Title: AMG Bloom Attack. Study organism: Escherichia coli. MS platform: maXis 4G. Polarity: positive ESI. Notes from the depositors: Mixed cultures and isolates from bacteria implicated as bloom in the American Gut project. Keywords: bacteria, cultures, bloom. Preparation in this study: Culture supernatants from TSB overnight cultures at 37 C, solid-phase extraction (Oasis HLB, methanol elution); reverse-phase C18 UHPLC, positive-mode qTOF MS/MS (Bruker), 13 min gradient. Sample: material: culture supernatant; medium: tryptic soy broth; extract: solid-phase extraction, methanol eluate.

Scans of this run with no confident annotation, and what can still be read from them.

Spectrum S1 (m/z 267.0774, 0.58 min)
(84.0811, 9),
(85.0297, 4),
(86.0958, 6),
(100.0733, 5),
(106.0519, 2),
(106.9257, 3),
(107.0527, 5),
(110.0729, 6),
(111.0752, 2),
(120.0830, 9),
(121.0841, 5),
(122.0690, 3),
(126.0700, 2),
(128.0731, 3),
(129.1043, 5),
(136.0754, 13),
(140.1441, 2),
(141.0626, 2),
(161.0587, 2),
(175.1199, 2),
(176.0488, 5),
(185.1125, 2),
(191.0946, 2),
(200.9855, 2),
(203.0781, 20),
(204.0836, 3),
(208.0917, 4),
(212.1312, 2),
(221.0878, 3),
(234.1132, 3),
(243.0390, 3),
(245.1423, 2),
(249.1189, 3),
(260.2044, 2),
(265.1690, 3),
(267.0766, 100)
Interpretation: Ion C10H16N2NaO3S+, likely [M+Na]+ of C10H16N2O3S; structure open. Another ion of the same compound would help confirm this.
Peak assignments: 84.0811 C5H10N+; 85.0297 C4H5O2+; 86.0958 C5H12N+; 107.0527 C4H11OS+; 120.0830 C5H14NS+; 121.0841 C5H13O3+; 136.0754 C8H10NO+; 141.0626 C4H10N2NaO2+; 161.0587 C10H9O2+; 175.1199 C9H16N2Na+ loss of CO3S; 176.0488 C8H11NNaS+ loss of C2H5NO3; 203.0781 C9H12N2NaO2+ loss of CH4OS; 208.0917 C9H15NNaO3+ loss of CHNS; 221.0878 C9H14N2NaO3+ loss of CH2S; 267.0766 C10H16N2NaO3S+ precursor

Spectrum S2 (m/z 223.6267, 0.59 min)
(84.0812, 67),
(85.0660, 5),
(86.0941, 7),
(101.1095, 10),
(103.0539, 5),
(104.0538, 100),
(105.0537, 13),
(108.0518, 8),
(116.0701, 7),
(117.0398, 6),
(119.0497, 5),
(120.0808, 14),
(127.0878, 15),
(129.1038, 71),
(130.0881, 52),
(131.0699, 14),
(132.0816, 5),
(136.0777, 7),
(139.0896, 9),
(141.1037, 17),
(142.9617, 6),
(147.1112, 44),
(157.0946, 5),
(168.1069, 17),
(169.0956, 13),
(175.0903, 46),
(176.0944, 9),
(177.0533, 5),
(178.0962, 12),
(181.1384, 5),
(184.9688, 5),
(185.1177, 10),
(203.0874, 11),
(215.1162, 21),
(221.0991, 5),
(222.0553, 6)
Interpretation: Formula: undetermined. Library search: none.

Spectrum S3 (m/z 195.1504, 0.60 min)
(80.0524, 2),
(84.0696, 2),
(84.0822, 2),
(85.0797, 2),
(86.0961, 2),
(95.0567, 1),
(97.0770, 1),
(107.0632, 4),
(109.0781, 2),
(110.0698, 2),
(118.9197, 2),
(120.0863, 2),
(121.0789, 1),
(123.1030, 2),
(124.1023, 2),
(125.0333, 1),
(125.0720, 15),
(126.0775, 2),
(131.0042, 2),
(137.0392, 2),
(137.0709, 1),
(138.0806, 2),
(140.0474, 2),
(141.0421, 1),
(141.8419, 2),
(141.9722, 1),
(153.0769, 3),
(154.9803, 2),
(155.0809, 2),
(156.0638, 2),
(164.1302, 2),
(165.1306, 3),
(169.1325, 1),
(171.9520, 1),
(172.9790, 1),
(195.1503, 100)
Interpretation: Ion formula probably C11H19N2O+. This scan alone may not settle the call.

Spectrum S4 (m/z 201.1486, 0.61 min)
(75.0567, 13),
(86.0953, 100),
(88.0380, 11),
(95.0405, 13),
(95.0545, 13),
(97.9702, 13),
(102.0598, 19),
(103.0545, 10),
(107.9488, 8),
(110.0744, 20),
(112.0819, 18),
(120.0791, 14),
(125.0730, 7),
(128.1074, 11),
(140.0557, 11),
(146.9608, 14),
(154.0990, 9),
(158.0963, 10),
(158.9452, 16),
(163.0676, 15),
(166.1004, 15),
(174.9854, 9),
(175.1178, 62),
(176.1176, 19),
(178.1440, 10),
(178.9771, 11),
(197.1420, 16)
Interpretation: Formula: undetermined. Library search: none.

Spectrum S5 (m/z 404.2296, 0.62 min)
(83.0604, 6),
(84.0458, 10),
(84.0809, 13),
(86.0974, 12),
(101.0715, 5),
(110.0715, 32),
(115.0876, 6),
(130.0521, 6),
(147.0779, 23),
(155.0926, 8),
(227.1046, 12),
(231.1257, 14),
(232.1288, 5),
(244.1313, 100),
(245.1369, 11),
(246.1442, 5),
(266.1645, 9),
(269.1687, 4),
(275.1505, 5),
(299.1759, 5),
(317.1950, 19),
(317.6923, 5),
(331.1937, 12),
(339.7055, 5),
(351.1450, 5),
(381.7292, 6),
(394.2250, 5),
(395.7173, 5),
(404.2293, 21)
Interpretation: By mass alone: 115.0876 C5H11N2O+, 101.0715 C4H9N2O+, 86.0974 C5H12N+, 84.0809 C5H10N+, 84.0458 C4H6NO+, 83.0604 C4H7N2+. Formula: undetermined. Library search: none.

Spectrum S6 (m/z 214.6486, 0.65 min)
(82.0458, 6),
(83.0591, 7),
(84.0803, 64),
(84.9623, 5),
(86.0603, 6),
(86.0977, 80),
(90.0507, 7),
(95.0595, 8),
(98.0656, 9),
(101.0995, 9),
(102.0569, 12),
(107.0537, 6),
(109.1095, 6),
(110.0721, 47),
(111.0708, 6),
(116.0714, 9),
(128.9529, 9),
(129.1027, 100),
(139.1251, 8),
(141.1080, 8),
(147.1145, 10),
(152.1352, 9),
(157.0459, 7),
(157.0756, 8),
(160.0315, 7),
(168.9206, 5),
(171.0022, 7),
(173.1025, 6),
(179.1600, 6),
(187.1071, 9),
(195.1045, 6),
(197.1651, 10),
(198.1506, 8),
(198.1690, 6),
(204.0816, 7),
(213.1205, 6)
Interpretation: Formula: undetermined. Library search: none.

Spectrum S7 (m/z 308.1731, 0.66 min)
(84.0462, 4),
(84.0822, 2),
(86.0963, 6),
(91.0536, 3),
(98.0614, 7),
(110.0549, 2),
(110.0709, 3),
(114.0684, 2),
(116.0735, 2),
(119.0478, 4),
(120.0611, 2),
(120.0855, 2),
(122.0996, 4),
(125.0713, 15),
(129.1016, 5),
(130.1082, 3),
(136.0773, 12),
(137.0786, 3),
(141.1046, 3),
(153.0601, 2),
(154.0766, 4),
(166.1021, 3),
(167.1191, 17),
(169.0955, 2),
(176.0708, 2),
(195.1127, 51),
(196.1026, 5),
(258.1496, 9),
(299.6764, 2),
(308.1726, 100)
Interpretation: Ion C14H22N5O3+, likely [M+H]+ of C14H21N5O3; structure open.
Peak assignments: 84.0822 C5H10N+; 86.0963 C5H12N+; 91.0536 C7H7+; 98.0614 C5H8NO+; 110.0709 C5H8N3+; 119.0478 C8H7O+; 125.0713 C6H9N2O+; 129.1016 C6H13N2O+; 167.1191 C9H15N2O+; 176.0708 C10H10NO2+; 195.1127 C10H15N2O2+; 308.1726 C14H22N5O3+ precursor

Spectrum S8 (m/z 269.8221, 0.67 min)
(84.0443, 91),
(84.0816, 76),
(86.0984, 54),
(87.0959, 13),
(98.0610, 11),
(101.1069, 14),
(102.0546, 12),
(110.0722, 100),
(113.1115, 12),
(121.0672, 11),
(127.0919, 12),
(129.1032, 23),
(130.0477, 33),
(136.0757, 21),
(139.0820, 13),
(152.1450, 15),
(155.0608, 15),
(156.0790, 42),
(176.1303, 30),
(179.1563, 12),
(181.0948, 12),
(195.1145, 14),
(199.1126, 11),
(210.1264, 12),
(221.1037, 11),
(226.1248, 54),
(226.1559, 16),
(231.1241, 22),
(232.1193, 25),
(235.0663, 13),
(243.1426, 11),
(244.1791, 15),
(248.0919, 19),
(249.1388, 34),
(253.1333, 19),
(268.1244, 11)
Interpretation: Formula: undetermined. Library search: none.

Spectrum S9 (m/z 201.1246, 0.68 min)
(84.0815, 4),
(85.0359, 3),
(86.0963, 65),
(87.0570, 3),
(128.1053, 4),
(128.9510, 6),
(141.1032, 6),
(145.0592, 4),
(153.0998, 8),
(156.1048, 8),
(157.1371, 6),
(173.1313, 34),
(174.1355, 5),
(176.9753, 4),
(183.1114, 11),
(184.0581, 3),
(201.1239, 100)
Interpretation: Ion C9H17N2O3+, likely [M+H]+ of C9H16N2O3; structure open. This scan alone may not settle the call.
Peak assignments: 84.0815 C5H10N+; 86.0963 C5H12N+; 128.1053 C7H14NO+ loss of C2H3NO2; 141.1032 C7H13N2O+ loss of C2H4O2; 145.0592 C5H9N2O3+ loss of C4H8; 183.1114 C9H15N2O2+ loss of H2O; 201.1239 C9H17N2O3+ precursor
Ranked candidates: CC(C)CC1N=C(O)C(CO)N=C1O as [M+H]+ (18%); Serylleucine, CC(C)CC(NC(=O)C(N)CO)C(=O)O as [M+H-H2O]+ (9%); not listed (73%)

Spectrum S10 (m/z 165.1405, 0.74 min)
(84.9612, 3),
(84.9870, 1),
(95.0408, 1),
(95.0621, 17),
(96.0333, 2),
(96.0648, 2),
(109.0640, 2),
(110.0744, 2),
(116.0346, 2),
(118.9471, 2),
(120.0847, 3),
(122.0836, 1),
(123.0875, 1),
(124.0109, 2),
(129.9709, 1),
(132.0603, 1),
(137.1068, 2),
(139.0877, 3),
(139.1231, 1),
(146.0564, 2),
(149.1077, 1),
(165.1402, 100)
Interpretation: By mass alone: 139.1231 C8H15N2+. Formula: undetermined. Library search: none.

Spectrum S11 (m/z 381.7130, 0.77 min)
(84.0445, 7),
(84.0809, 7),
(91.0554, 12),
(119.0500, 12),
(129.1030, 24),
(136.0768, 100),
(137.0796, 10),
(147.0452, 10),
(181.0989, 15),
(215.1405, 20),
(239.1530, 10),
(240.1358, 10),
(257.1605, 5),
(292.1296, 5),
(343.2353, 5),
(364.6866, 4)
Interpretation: By mass alone: 84.0809 C5H10N+, 84.0445 C4H6NO+. Formula: undetermined. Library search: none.

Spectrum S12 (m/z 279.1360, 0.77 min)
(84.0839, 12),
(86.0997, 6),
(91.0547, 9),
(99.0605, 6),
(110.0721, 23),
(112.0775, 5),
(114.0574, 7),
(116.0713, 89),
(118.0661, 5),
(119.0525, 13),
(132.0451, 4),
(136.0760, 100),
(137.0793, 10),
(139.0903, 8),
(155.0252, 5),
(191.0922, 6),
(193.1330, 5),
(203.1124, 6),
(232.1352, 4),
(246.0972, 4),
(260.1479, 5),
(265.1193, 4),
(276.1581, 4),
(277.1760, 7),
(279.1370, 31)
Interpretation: Likely tyrosyl-proline, NC(Cc1ccc(O)cc1)C(=O)N1CCCC1C(=O)O or a close isomer (C14H18N2O4, [M+H]+).
Peak assignments: 91.0547 C7H7+; 116.0713 C5H10NO2+; 118.0661 C8H8N+; 132.0451 C8H6NO+; 136.0760 C8H10NO+; 193.1330 C11H17N2O+ loss of C3H2O3; 265.1193 C13H17N2O4+ loss of CH2
Ranked candidates for C14H18N2O4 [M+H]+: tyrosyl-proline, NC(Cc1ccc(O)cc1)C(=O)N1CCCC1C(=O)O (86%); not listed (14%)

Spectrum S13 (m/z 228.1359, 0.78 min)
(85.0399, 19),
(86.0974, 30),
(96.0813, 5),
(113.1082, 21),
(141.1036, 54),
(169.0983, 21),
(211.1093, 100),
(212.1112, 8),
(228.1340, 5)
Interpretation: Ion C10H18N3O3+, likely [M+H]+ of C10H17N3O3; structure open.
Peak assignments: 85.0399 C3H5N2O+; 86.0974 C5H12N+; 96.0813 C6H10N+; 113.1082 C6H13N2+; 169.0983 C8H13N2O2+ loss of C2H5NO; 211.1093 C10H15N2O3+ loss of NH3; 228.1340 C10H18N3O3+ precursor
Ranked candidates for C10H17N3O3 [M+H]+: Cordycedipeptide A, CCC(C)C1NC(=O)C(CC(N)=O)NC1=O (39%); CC(C)CC1NC(=O)C(CC(N)=O)NC1=O (20%); not listed (41%)

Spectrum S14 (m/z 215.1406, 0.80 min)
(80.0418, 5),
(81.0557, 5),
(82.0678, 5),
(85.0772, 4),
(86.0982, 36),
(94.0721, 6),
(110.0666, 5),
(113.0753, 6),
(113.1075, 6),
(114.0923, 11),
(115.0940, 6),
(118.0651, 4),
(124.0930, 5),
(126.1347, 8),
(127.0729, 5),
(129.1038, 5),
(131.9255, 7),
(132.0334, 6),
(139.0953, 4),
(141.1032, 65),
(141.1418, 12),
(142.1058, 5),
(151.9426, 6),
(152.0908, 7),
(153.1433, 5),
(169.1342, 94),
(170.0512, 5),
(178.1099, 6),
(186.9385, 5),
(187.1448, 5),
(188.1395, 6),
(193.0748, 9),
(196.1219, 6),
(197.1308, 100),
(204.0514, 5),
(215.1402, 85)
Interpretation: Ion C10H19N2O3+, likely [M+H]+ of C10H18N2O3; structure open. This scan alone may not settle the call.
Peak assignments: 85.0772 C4H9N2+; 113.1075 C6H13N2+; 114.0923 C6H12NO+; 118.0651 C8H8N+ loss of C2H11NO3; 141.1032 C7H13N2O+ loss of C3H6O2; 169.1342 C9H17N2O+ loss of CH2O2; 187.1448 C9H19N2O2+ loss of CO; 215.1402 C10H19N2O3+ precursor

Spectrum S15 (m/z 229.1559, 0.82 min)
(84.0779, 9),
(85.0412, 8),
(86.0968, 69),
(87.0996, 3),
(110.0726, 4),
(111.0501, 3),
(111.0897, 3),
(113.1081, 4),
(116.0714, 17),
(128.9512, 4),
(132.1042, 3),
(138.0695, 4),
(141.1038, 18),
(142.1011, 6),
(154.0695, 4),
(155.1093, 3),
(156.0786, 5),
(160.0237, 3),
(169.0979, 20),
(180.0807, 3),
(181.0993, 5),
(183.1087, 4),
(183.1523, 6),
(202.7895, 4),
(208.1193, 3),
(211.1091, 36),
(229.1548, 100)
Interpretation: Ion C11H21N2O3+, likely [M+H]+ of C11H20N2O3; structure open. This scan alone may not settle the call.
Peak assignments: 86.0968 C5H12N+; 111.0897 C6H11N2+; 113.1081 C6H13N2+; 116.0714 C5H10NO2+; 169.0979 C8H13N2O2+ loss of C3H8O; 229.1548 C11H21N2O3+ precursor

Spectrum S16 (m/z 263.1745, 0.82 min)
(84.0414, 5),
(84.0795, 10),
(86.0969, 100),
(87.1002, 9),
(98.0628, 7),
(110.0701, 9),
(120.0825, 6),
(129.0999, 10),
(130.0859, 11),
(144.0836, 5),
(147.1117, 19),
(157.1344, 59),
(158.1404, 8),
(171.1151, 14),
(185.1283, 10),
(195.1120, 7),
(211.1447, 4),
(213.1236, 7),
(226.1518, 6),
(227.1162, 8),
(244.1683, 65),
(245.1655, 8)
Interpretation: Ion formula probably C15H23N2O2+. This scan alone may not settle the call.
Peak assignments: 84.0795 C5H10N+; 86.0969 C5H12N+; 130.0859 C6H12NO2+; 147.1117 C6H15N2O2+; 157.1344 C8H17N2O+; 171.1151 C13H15+ loss of C2H8N2O2; 185.1283 C9H17N2O2+ loss of C6H6; 195.1120 C10H15N2O2+ loss of C5H8; 211.1447 C11H19N2O2+ loss of C4H4; 245.1655 C15H21N2O+ loss of H2O
